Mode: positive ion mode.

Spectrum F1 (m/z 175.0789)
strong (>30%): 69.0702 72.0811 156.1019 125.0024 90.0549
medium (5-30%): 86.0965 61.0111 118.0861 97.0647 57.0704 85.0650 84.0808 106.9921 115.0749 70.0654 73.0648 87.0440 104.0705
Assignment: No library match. Formula: undetermined. By mass alone: 97.0647 C6H9O+, 87.0440 C4H7O2+, 85.0650 C5H9O+, 73.0648 C4H9O+, 69.0702 C5H9+, 57.0704 C4H9+. RT 97 s.

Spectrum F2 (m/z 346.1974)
strong (>30%): 201.1233 [C9H17N2O3+ (C6H11NO3 lost)] 86.0965 [C5H12N+]
medium (5-30%): 72.0810 [C4H10N+] 229.1182 [C10H17N2O4+ (C5H11NO2 lost)] 141.1022 [C7H13N2O+] 156.1020 [C8H14NO2+ (C7H14N2O4 lost)] 186.1236 [C8H16N3O2+ (C7H12O4 lost)] 183.1128 [C9H15N2O2+ (C6H13NO4 lost)] 70.0654 [C4H8N+] 202.1268 129.1022 [C6H13N2O+] 88.0393 [C3H6NO2+] 118.0862 [C5H12NO2+]
weak (<5%): 200.1393 [C9H18N3O2+ (C6H10O4 lost)] 84.0808 215.1390 104.0705 60.0448
Assignment: [M+H]+ of C15H27N3O6; a weak lead is Asp-Leu-Val, CC(C)CC(NC(=O)C(N)CC(=O)O)C(=O)NC(C(=O)O)C(C)C or something close to it. RT 108 s.
Candidates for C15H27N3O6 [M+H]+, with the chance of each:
- Asp-Leu-Val, CC(C)CC(NC(=O)C(N)CC(=O)O)C(=O)NC(C(=O)O)C(C)C: 0.08
- Asp-Ile-Val, CCC(C)C(NC(=O)C(N)CC(=O)O)C(=O)NC(C(=O)O)C(C)C: 0.07
- not listed: 0.85

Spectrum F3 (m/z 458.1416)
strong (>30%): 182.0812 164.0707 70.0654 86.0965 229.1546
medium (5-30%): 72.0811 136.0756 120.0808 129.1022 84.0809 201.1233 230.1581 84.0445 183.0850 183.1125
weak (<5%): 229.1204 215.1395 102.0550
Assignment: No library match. Formula candidates: C19H28N3O6S2+ (score 0.17, explains 100%). By mass alone: 136.0756 C8H10NO+, 129.1022 C6H13N2O+, 120.0808 C8H10N+, 86.0965 C5H12N+, 84.0809 C5H10N+, 84.0445 C4H6NO+, 72.0811 C4H10N+, 70.0654 C4H8N+. RT 153 s.

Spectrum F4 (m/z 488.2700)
strong (>30%): 86.0965 [C5H12N+] 72.0810 [C4H10N+]
medium (5-30%): 200.1393 [C9H18N3O2+] 129.1022 [C6H13N2O+] 84.0445 [C4H6NO+] 84.0809 [C5H10N+] 231.1704 [C11H23N2O3+] 102.0550 [C4H8NO2+] 228.1344 [C10H18N3O3+] 129.0658 [C5H9N2O2+] 70.0654 [C4H8N+] 259.0918 [C10H15N2O6+] 143.1180 [C7H15N2O+] 187.0712 [C7H11N2O4+] 241.0816 [C10H13N2O5+] 240.0978 [C10H14N3O4+] 132.1020 [C6H14NO2+] 286.1391 [C12H20N3O5+]
Assignment: Ion C21H38N5O8+, likely [M+H]+ of C21H37N5O8; structure open. RT 133 s.

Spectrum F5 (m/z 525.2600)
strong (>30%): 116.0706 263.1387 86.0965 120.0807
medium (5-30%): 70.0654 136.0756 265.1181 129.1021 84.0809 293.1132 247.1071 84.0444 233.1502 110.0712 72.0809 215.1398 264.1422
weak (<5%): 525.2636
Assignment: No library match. Formula candidates: C29H37N2O7+ (score 0.21, explains 94%). By mass alone: 136.0756 C8H10NO+, 129.1021 C6H13N2O+, 120.0807 C8H10N+, 116.0706 C5H10NO2+, 110.0712 C5H8N3+, 86.0965 C5H12N+, 84.0809 C5H10N+, 84.0444 C4H6NO+, 72.0809 C4H10N+, 70.0654 C4H8N+. RT 127 s.

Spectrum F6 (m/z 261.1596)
strong (>30%): 202.0862 [C12H12NO2+ from *C(Cc1c[nH]c2ccccc12)C(=O)OC] 160.0757 [C10H10NO+ (C5H11NO lost)] 60.0812 [C3H10N+ protonated trimethylamine]
medium (5-30%): 86.0965 [C5H12N+ (C10H9NO2 lost)] 120.0807 [C8H10N+ (C7H11NO2 lost)] 84.0809 [C5H10N+ (C10H11NO2 lost)] 203.0895 129.1021 [C6H13N2O+ (C9H8O lost)] 261.1596 [C15H21N2O2+ (precursor)] 72.0810 [C4H10N+ (C11H11NO2 lost)] 245.1646 170.0600
weak (<5%): 70.0654 [C4H8N+ (C11H13NO2 lost)] 161.0790 110.0713 217.1706 137.1071 144.0442
Assignment: [M]+ of C15H21N2O2, probably COC(=O)C(Cc1c[nH]c2ccccc12)[N+](C)(C)C. Likely class: Carboxylic acids and derivatives. RT 148 s.
Candidates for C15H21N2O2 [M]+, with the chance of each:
- COC(=O)C(Cc1c[nH]c2ccccc12)[N+](C)(C)C: 0.70
- not listed: 0.30

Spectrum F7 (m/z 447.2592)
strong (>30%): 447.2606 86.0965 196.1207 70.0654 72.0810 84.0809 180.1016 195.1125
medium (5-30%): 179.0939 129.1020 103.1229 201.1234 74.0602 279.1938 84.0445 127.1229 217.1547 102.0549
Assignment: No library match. Formula candidates: C23H35N4O5+ (score 0.09, explains 97%). By mass alone: 129.1020 C6H13N2O+, 127.1229 C7H15N2+, 103.1229 C5H15N2+, 102.0549 C4H8NO2+, 86.0965 C5H12N+, 84.0809 C5H10N+, 84.0445 C4H6NO+, 74.0602 C3H8NO+, 72.0810 C4H10N+, 70.0654 C4H8N+. RT 112 s.

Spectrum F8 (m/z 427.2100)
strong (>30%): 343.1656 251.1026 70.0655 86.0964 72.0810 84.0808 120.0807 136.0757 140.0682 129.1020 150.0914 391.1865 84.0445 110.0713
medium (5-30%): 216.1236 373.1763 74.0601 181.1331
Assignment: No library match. Formula: undetermined. By mass alone: 150.0914 C9H12NO+, 136.0757 C8H10NO+, 129.1020 C6H13N2O+, 120.0807 C8H10N+, 110.0713 C5H8N3+, 86.0964 C5H12N+, 84.0808 C5H10N+, 84.0445 C4H6NO+, 74.0601 C3H8NO+, 72.0810 C4H10N+, 70.0655 C4H8N+. RT 91 s.

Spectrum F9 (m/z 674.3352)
strong (>30%): 86.0965 [C5H12N+] 201.0869 [C8H13N2O4+] 173.0921 [C7H13N2O3+] 102.0550 [C4H8NO2+] 200.1393 [C9H18N3O2+] 84.0444 [C4H6NO+] 129.1022 [C6H13N2O+] 244.0932 226.0823 [C9H12N3O4+] 70.0654 [C4H8N+]
medium (5-30%): 155.0814 [C7H11N2O2+] 557.2534 228.1339 [C10H18N3O3+] 444.1729 [C17H26N5O9+] 72.0811 [C4H10N+] 181.0609 [C8H9N2O3+] 84.0810 [C5H10N+] 183.1134 [C9H15N2O2+]
Assignment: Ion formula probably C28H48N7O12+. RT 141 s.
Candidates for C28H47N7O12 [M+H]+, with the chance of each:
- CC(C)CC(NC(=O)C(C)NC(=O)C(CCC(=O)O)NC(=O)C(CCC(N)=O)NC(=O)C(N)C(C)C)C(=O)NC(CC(=O)O)C(=O)O: 0.11
- not listed: 0.89

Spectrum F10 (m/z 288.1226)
strong (>30%): 143.1179 271.0962 [C16H15O4+ (NH3 lost)] 225.0911 [C15H13O2+ (CH5NO2 lost)] 86.0965 [C5H12N+]
medium (5-30%): 171.1128 75.0555 72.0810 [C4H10N+] 118.0862 [C5H12NO2+ (C11H6O2 lost)] 129.1022 288.1215 [C16H18NO4+ (precursor)] 84.0809 [C5H10N+]
weak (<5%): 211.0753 [C14H11O2+ (C2H7NO2 lost)] 197.0959 [C14H13O+ (C2H5NO3 lost)] 272.0992 226.0945 144.1216 70.0654 69.0702
Assignment: Ion formula probably C16H18NO4+. Another ion of the same compound would help confirm this. RT 89 s.

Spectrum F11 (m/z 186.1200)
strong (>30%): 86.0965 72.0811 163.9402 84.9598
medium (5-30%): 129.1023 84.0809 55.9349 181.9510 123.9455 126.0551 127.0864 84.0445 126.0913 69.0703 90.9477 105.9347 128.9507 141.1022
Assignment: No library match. Formula: undetermined. By mass alone: 86.0965 C5H12N+, 72.0811 C4H10N+. RT 99 s.

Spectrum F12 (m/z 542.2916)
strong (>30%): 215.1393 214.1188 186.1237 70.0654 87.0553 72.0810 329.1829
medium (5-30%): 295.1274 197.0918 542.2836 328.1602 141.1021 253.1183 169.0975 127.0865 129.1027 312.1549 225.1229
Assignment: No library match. Formula: undetermined. By mass alone: 169.0975 C8H13N2O2+, 141.1021 C7H13N2O+, 129.1027 C6H13N2O+, 127.0865 C6H11N2O+, 87.0553 C3H7N2O+, 72.0810 C4H10N+, 70.0654 C4H8N+. RT 96 s.

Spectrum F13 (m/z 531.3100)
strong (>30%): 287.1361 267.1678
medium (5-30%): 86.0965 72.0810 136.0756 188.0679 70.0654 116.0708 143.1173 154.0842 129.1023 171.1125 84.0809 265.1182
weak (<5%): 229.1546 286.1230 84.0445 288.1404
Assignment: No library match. Formula candidates: C26H47N2O7S+ (score 0.50, explains 93%). If C26H47N2O7S+: peaks explained: 265.1182 C13H17N2O4+, 229.1546 C11H21N2O3+, 171.1125 C8H15N2O2+, 143.1173 C7H15N2O+, 136.0756 C8H10NO+, 129.1023 C6H13N2O+, 116.0708 C5H10NO2+, 86.0965 C5H12N+, 84.0809 C5H10N+, 72.0810 C4H10N+, 70.0654 C4H8N+. RT 103 s.

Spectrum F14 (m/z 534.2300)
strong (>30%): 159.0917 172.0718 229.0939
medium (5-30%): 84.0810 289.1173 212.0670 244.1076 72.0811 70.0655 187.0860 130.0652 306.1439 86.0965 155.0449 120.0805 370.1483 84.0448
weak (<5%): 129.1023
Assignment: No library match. Formula: undetermined. By mass alone: 172.0718 C6H10N3O3+, 159.0917 C10H11N2+, 155.0449 C6H7N2O3+, 130.0652 C9H8N+, 120.0805 C8H10N+, 86.0965 C5H12N+, 84.0810 C5H10N+, 84.0448 C4H6NO+, 72.0811 C4H10N+, 70.0655 C4H8N+. RT 90 s.

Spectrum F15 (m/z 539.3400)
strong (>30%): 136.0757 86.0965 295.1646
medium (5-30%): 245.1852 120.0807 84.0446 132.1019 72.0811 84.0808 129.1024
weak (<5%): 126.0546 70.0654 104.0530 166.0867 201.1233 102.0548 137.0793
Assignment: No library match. Formula: undetermined. By mass alone: 136.0757 C8H10NO+, 132.1019 C6H14NO2+, 129.1024 C6H13N2O+, 120.0807 C8H10N+, 86.0965 C5H12N+, 84.0808 C5H10N+, 84.0446 C4H6NO+, 72.0811 C4H10N+. RT 106 s.

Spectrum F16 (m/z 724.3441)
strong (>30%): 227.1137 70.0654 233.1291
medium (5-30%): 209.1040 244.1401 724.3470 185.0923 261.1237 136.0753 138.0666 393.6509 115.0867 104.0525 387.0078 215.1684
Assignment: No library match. Formula: undetermined. By mass alone: 115.0867 C5H11N2O+, 70.0654 C4H8N+. RT 92 s.

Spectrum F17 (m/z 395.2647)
strong (>30%): 89.1074 [C4H13N2+] 72.0810 [C4H10N+]
medium (5-30%): 136.0757 [C8H10NO+] 86.0965 [C5H12N+] 84.0810 [C5H10N+]
weak (<5%): 186.1489 [C10H20NO2+] 129.1021 [C6H13N2O+] 70.0654 [C4H8N+] 168.1384 [C10H18NO+] 395.2653 [C18H36N4NaO4+ (precursor)] 279.0978 251.1022 74.0603 73.0843 233.0930 102.0551 84.0445 110.0714
Assignment: Ion formula probably C18H36N4NaO4+. Another ion of the same compound would help confirm this. RT 101 s.

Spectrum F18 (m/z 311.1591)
strong (>30%): 86.0965 [C5H12N+] 84.0809 [C5H10N+] 120.0808 [C8H10N+ (C7H13NO5 lost)] 70.0654 [C4H8N+] 72.0811 [C4H10N+] 129.1022 [C6H13N2O+ (C9H10O4 lost)] 194.1175 [C11H16NO2+ (C4H7NO3 lost)] 86.0601 [C4H8NO+]
medium (5-30%): 124.0757 [C7H10NO+ (C8H13NO4 lost)] 293.1489 [C15H21N2O4+ (H2O lost)] 275.1385 [C15H19N2O3+ (2 H2O lost)] 311.1603 [C15H23N2O5+ (precursor)] 84.0445 [C4H6NO+] 211.1445 [C11H19N2O2+ (C4H4O3 lost)] 110.0713 138.0914 [C8H12NO+ (C7H11NO4 lost)] 176.1070 [C11H14NO+ (C4H9NO4 lost)] 136.0755 [C8H10NO+ (C7H13NO4 lost)]
Assignment: Ion formula probably C15H23N2O5+. RT 146 s.

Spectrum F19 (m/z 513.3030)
strong (>30%): 229.1547 [C11H21N2O3+] 101.0709 [C4H9N2O+] 70.0654 [C4H8N+] 129.1022 [C6H13N2O+]
medium (5-30%): 157.0972 [C7H13N2O2+] 84.0445 [C4H6NO+] 285.1552 [C12H21N4O4+] 132.1019 [C6H14NO2+] 86.0965 [C5H12N+] 72.0810 [C4H10N+] 339.2030 [C16H27N4O4+ (C7H14N2O3 lost)] 230.1581 209.0922 [C10H13N2O3+] 181.0970 [C9H13N2O2+]
weak (<5%): 84.0809 [C5H10N+] 183.1492 208.1080 136.0755
Assignment: Ion C23H41N6O7+, likely [M+H]+ of C23H40N6O7; structure open. A better scan would help confirm this. RT 138 s.

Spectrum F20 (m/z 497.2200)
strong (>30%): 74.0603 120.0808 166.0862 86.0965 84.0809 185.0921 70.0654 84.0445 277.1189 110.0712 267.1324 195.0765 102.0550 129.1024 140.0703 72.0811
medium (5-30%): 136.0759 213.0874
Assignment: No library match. Formula: undetermined. By mass alone: 136.0759 C8H10NO+, 129.1024 C6H13N2O+, 120.0808 C8H10N+, 110.0712 C5H8N3+, 102.0550 C4H8NO2+, 86.0965 C5H12N+, 84.0809 C5H10N+, 84.0445 C4H6NO+, 74.0603 C3H8NO+, 72.0811 C4H10N+, 70.0654 C4H8N+. RT 112 s.

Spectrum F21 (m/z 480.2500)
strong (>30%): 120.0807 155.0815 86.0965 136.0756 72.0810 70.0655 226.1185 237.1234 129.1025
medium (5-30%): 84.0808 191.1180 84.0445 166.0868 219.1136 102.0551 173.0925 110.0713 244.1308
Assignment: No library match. Formula candidates: C27H34N3O5+ (score 0.08, explains 97%). By mass alone: 173.0925 C7H13N2O3+, 166.0868 C9H12NO2+, 155.0815 C7H11N2O2+, 136.0756 C8H10NO+, 129.1025 C6H13N2O+, 120.0807 C8H10N+, 110.0713 C5H8N3+, 102.0551 C4H8NO2+, 86.0965 C5H12N+, 84.0808 C5H10N+, 84.0445 C4H6NO+, 72.0810 C4H10N+, 70.0655 C4H8N+. RT 110 s.

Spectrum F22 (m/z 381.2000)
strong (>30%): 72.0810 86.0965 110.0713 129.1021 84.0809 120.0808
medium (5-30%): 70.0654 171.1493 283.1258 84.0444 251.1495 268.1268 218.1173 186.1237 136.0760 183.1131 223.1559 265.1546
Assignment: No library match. Formula: undetermined. By mass alone: 171.1493 C9H19N2O+, 136.0760 C8H10NO+, 129.1021 C6H13N2O+, 120.0808 C8H10N+, 110.0713 C5H8N3+, 86.0965 C5H12N+, 84.0809 C5H10N+, 84.0444 C4H6NO+, 72.0810 C4H10N+, 70.0654 C4H8N+. RT 97 s.

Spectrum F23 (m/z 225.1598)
strong (>30%): 121.0648 [C8H9O+ (C4H12N2O lost)] 94.0651 [C6H8N+ (C6H13NO2 lost)] 180.1019 [C10H14NO2+ (C2H7N lost)] 183.1127 [C9H15N2O2+ (C3H6 lost)] 84.0809 [C5H10N+ (C7H11NO2 lost)] 86.0965 [C5H12N+ (C7H9NO2 lost)]
medium (5-30%): 138.0915 [C8H12NO+ (C4H9NO lost)] 179.1178 [C10H15N2O+ (C2H6O lost)] 72.0812 [C4H10N+ (C8H11NO2 lost)] 137.1076 [C8H13N2+ (C4H8O2 lost)] 111.0916 [C6H11N2+ (C6H10O2 lost)] 129.1022 [C6H13N2O+ (C6H8O lost)] 202.0386 120.0807 [C8H10N+ (C4H11NO2 lost)] 70.0656 [C4H8N+ (C8H13NO2 lost)] 155.9746 207.1135 156.9750
Assignment: Ion C12H21N2O2+, likely [M+NH4]+ of C12H17NO2; structure open. RT 96 s.

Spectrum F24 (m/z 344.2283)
strong (>30%): 86.0965 89.0598 [C4H9O2+] 70.0654 84.0809 72.0811 133.0859 [C6H13O3+] 129.1022
medium (5-30%): 132.1019 245.1864 84.0445 186.1240 327.2015 [C14H31O8+ (NH3 lost)] 74.0603 120.0808 245.1610 116.0707 177.1121 [C8H17O4+ (C6H17NO4 lost)] 110.0712
Assignment: Ion formula probably C14H34NO8+. RT 131 s.

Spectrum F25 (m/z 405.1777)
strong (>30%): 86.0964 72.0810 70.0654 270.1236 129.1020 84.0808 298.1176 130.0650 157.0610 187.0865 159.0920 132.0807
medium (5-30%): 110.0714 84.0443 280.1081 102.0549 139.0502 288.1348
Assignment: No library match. Formula: undetermined. By mass alone: 159.0920 C10H11N2+, 157.0610 C6H9N2O3+, 139.0502 C6H7N2O2+, 132.0807 C9H10N+, 130.0650 C9H8N+, 110.0714 C5H8N3+, 102.0549 C4H8NO2+, 86.0964 C5H12N+, 84.0808 C5H10N+, 84.0443 C4H6NO+, 72.0810 C4H10N+, 70.0654 C4H8N+. RT 109 s.

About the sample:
Source: Homo sapiens
MS platform: Q Exactive
Preparation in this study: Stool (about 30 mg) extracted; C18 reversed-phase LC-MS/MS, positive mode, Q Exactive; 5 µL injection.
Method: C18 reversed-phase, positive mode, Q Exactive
Clinical group: inflammatory bowel disease
Material: feces
Title: SEED - Hyperbaric
Accession: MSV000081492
